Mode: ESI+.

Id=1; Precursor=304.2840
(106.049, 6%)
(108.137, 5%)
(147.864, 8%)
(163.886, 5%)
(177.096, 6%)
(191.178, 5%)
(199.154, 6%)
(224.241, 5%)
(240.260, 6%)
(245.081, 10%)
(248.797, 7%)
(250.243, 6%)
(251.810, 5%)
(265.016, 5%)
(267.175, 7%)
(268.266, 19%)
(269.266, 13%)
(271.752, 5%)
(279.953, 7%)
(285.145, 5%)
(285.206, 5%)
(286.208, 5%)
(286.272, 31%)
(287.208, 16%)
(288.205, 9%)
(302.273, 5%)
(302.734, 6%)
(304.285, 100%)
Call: Ion formula probably C17H38NO3+. This ion alone may not settle the call. RT = 309 s

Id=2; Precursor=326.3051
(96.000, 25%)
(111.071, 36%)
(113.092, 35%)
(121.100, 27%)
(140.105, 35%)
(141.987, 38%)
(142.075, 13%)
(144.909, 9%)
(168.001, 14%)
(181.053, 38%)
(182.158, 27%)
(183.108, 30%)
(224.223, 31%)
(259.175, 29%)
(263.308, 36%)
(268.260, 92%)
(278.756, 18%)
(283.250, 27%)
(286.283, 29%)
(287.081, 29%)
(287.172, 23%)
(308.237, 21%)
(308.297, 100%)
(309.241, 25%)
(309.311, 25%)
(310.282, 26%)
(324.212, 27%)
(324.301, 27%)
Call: Ion formula probably C20H40NO2+. Much of the strong signal is not assigned to this ion. RT = 330 s

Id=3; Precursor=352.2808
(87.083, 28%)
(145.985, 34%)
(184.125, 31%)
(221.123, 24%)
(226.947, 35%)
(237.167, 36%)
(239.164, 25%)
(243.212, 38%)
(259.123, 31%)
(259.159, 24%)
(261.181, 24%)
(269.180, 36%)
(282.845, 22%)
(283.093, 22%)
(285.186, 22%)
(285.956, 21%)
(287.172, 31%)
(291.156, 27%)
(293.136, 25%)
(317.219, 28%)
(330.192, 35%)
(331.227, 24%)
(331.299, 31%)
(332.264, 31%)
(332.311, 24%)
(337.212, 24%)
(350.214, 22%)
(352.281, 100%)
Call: Ion formula probably C19H39NNaO3+. This ion alone may not settle the call. Much of the strong signal is not assigned to this ion. RT = 315 s

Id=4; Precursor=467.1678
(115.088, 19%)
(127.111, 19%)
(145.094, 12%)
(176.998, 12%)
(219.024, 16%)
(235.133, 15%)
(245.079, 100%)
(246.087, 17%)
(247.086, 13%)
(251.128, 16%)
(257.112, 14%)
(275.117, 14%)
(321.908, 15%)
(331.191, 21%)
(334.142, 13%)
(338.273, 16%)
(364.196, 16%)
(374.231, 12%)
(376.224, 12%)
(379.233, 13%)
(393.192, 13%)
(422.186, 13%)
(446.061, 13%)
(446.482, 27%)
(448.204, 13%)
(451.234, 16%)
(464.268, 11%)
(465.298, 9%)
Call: Ion formula probably C24H28NaO8+. Much of the strong signal is not assigned to this ion. RT = 292 s

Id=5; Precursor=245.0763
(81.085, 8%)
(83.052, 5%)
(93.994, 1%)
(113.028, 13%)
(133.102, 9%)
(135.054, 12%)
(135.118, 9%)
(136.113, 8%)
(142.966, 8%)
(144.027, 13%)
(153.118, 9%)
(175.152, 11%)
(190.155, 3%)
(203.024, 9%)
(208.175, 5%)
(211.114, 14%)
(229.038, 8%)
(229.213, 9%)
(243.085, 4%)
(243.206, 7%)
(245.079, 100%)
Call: Ion formula probably C12H14NaO4+. This ion alone may not settle the call. RT = 293 s

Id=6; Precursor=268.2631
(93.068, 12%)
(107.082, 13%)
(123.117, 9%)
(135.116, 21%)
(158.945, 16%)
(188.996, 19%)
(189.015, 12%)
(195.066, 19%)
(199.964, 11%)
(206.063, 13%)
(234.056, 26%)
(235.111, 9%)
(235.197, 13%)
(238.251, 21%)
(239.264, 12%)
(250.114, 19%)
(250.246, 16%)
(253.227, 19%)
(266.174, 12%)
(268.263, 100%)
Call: Ion formula probably C17H34NO+. This ion alone may not settle the call. Much of the strong signal is not assigned to this ion. RT = 320 s

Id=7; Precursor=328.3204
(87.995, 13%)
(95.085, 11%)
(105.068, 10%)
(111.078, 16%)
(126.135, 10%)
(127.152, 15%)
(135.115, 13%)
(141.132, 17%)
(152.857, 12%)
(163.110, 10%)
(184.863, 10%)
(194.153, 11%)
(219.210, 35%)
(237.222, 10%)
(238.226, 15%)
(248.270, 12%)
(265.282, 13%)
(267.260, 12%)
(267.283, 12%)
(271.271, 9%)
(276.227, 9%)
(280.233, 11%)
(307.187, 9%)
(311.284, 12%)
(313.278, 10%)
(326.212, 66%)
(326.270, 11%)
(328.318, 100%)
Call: Ion formula probably C20H42NO2+. Much of the strong signal is not assigned to this ion. RT = 459 s

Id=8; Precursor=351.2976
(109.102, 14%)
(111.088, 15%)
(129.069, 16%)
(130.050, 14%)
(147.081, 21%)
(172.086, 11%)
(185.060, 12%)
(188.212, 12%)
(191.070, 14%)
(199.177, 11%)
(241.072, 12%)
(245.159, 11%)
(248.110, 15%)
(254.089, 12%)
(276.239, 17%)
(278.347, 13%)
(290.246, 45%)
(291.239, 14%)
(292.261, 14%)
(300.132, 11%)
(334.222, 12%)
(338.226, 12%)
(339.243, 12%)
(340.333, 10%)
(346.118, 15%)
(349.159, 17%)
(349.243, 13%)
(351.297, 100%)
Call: Ion formula probably C19H40N2NaO2+. This ion alone may not settle the call. RT = 325 s

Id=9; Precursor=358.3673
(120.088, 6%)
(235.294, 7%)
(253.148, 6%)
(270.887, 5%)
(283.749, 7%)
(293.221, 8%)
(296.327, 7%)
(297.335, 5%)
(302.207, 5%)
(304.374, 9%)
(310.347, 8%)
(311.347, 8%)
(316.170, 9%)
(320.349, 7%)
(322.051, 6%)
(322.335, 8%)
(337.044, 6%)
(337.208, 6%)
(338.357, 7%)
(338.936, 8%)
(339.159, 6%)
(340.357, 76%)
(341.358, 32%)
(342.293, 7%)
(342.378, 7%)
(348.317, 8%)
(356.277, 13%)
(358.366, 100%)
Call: Ion formula probably C22H48NO2+. RT = 408 s.
Peaks: 358.366 C22H48NO2+ precursor; 340.357 C22H46NO+; 310.347 C21H44N+

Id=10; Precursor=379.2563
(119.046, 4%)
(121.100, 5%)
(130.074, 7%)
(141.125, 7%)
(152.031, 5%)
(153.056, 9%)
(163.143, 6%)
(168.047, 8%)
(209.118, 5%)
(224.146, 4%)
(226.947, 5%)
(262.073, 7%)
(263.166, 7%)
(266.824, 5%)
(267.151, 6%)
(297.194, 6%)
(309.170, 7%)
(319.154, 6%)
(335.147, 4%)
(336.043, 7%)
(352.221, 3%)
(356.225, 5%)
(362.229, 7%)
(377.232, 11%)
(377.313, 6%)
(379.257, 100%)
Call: Ion formula probably C19H36N2NaO4+. This ion alone may not settle the call. RT = 347 s

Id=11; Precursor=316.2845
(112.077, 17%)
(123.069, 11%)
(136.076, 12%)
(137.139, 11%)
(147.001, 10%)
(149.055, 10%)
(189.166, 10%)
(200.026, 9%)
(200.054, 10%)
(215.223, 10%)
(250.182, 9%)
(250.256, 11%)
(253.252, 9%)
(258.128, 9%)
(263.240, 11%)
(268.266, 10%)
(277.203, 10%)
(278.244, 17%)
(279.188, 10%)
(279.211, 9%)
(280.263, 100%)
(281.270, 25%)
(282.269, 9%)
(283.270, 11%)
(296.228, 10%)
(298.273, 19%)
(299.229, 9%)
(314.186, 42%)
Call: Ion formula probably C18H38NO3+. RT = 293 s.
Peaks: 298.273 C18H36NO2+; 280.263 C18H34NO+; 253.252 C17H33O+; 112.077 C6H10NO+
Structure candidates for C18H34O3 [M+NH4]+, most likely first: FA 18:1+1O, CCCCCCCCC1OC1CCCCCCCC(=O)O: 0.25; other: 0.75

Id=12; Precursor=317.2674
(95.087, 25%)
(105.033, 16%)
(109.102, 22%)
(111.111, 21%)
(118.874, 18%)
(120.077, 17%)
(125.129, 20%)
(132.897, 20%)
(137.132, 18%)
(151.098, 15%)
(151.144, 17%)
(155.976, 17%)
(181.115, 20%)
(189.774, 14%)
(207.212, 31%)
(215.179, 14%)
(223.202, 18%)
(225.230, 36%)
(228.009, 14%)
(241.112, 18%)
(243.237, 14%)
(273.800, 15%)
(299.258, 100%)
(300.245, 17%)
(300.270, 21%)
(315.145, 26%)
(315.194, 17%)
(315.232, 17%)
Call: Ion C18H37O4+, likely [M+H]+ of C18H36O4; structure open. RT = 412 s

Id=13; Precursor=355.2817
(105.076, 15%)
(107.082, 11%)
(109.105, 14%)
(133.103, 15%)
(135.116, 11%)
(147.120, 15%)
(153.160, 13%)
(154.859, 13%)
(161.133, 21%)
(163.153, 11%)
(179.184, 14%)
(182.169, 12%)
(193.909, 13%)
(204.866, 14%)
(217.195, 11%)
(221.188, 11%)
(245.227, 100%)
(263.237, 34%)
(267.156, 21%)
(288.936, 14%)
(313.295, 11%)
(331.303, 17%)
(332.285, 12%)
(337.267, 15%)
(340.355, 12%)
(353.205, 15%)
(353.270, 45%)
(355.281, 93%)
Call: Ion formula probably C21H39O4+. Much of the strong signal is not assigned to this ion. RT = 436 s

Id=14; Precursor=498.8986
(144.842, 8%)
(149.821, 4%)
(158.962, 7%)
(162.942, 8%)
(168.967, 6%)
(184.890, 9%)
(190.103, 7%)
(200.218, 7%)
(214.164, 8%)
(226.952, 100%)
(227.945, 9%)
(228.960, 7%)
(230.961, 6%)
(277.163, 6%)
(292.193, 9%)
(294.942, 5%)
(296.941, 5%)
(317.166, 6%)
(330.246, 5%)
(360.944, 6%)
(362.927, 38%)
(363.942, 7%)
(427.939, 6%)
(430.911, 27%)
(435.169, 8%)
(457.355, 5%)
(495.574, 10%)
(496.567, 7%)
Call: Reads as inorganic or metal-containing ion. RT = 587 s

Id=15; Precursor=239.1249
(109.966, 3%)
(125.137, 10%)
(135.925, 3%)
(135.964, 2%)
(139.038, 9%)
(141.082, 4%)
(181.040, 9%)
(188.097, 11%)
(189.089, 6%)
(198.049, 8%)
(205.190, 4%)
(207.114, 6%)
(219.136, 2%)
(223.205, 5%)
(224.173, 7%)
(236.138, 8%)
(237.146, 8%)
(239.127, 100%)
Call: Ion formula probably C11H20NaO4+. This ion alone may not settle the call. RT = 269 s

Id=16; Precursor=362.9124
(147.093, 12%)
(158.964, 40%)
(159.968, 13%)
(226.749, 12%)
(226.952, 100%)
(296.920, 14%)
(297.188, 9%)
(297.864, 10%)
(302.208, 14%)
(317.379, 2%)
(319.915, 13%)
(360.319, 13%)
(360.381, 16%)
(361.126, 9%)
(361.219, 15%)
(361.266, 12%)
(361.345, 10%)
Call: Reads as inorganic or metal-containing ion. A better scan would help confirm this. RT = 571 s

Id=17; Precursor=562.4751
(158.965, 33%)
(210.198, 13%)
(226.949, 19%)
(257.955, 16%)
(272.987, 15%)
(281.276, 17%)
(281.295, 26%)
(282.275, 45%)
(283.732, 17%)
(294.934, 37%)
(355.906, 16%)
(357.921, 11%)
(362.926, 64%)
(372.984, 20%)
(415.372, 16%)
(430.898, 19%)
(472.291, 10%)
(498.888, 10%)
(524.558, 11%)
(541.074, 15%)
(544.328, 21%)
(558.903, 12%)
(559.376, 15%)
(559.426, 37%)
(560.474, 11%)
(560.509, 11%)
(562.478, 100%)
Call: Ion formula probably C33H65NNaO4+. This ion alone may not settle the call. Much of the strong signal is not assigned to this ion. RT = 578 s

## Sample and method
Organism: Homo sapiens
Mass spectrometer: maXis
Preparation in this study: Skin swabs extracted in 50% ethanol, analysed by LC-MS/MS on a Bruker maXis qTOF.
Time: day 6
Material: facial skin swab
Study: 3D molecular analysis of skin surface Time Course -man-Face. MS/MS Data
